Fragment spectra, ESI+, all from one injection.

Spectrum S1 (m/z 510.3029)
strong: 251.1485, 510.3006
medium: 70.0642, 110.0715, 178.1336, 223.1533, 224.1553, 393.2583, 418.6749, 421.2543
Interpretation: Tentatively CC(C)CC(NC(=O)CNC(=O)C(CC(C)C)NC(=O)C(N)Cc1cnc[nH]1)C(=O)NC(C)C(=O)O or a related isomer (C23H39N7O6, [M+H]+). (p = 0.51).
Assigned peaks: 70.0642: C4H8N+ | 110.0715: C5H8N3+ | 178.1336: C10H16N3+ | 223.1533: C10H23O5+ | 251.1485: C11H23O6+ | 393.2583: C19H33N6O3+ | 421.2543: C20H33N6O4+ (loss of C3H7NO2) | 510.3006: C23H40N7O6+ (precursor)
Chance of each structure for C23H39N7O6 [M+H]+: 0.31 CC(C)CC(NC(=O)CNC(=O)C(CC(C)C)NC(=O)C(N)Cc1cnc[nH]1)C(=O)NC(C)C(=O)O | 0.03 CCC(C)C(NC(=O)C(N)Cc1cnc[nH]1)C(=O)NCC(=O)NC(CC(C)C)C(=O)NC(C)C(=O)O (in silico) | 0.66 something else

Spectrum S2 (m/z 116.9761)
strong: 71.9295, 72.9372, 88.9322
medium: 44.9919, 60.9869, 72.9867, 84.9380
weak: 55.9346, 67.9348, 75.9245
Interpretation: Likely inorganic or metal-containing ion. (p = 0.80).

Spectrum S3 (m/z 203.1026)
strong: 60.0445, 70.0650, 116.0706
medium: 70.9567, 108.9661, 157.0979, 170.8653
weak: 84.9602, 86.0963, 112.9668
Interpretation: Tentatively Ser-Pro, NC(CO)C(=O)N1CCCC1C(=O)O or a related isomer (C8H14N2O4, [M+H]+). Class: Carboxylic acids and derivatives. (p = 0.70).
Assigned peaks: 60.0445: C2H6NO+ | 70.0650: C4H8N+ | 86.0963: C5H12N+ | 116.0706: C5H10NO2+ (loss of C3H5NO2)
Chance of each structure for C8H14N2O4 [M+H]+: 0.70 Ser-Pro, NC(CO)C(=O)N1CCCC1C(=O)O | 0.30 something else

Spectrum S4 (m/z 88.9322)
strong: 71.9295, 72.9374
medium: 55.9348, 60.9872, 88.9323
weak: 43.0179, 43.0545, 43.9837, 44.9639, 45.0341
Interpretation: Likely inorganic or metal-containing ion. (p = 0.80).

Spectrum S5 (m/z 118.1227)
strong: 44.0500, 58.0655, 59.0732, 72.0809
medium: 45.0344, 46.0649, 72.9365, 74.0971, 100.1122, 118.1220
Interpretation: [M+H]+ of C6H15NO, probably N,N-Diethylethanolamine, CCN(CC)CCO. (p = 0.79).
Assigned peaks: 44.0500: C2H6N+ (loss of C4H10O) | 46.0649: C2H8N+ (loss of C4H8O) | 58.0655: C3H8N+ (loss of C3H8O) | 72.0809: C4H10N+ (loss of C2H6O) | 74.0971: C4H12N+ (loss of C2H4O) | 100.1122: C6H14N+ (loss of H2O) | 118.1220: C6H16NO+ (precursor)
Chance of each structure for C6H15NO [M+H]+: 0.79 N,N-Diethylethanolamine, CCN(CC)CCO | 0.21 something else

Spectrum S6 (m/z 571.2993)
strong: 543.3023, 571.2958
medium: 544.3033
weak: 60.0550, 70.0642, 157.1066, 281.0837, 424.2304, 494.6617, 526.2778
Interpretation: Best ion formula, uncertain: C27H39N8O6+. Class: Carboxylic acids and derivatives. (p = 0.76).
Assigned peaks: 424.2304: C18H30N7O5+ | 526.2778: C26H36N7O5+ (loss of CH3NO) | 543.3023: C26H39N8O5+ (loss of CO) | 571.2958: C27H39N8O6+ (precursor)
Chance of each structure for C27H38N8O6 [M+H]+: 0.05 N=C(N)NCCCC1NC(=O)C2CCCN2C(=O)CNC(=O)C2CC(O)CN2C(=O)C(Cc2ccccc2)NC1=O (in silico) | 0.05 N=C(N)NCCCC1NC(=O)C2CCCN2C(=O)C(Cc2ccc(O)cc2)NC(=O)CNC(=O)C2CCCN2C1=O (in silico) | 0.90 something else

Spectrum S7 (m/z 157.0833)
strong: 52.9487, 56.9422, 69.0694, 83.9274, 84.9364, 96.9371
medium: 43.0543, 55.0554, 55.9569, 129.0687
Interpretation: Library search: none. No formula scored well. By mass alone: 43.0543 C3H7+.

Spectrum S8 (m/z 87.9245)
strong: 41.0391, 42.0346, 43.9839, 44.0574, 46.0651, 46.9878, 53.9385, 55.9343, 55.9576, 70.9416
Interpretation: Likely inorganic or metal-containing ion. (p = 0.65).

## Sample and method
Organism or sample type: Homo sapiens
Acquired on: 6545 Q-TOF LC/MS
Title: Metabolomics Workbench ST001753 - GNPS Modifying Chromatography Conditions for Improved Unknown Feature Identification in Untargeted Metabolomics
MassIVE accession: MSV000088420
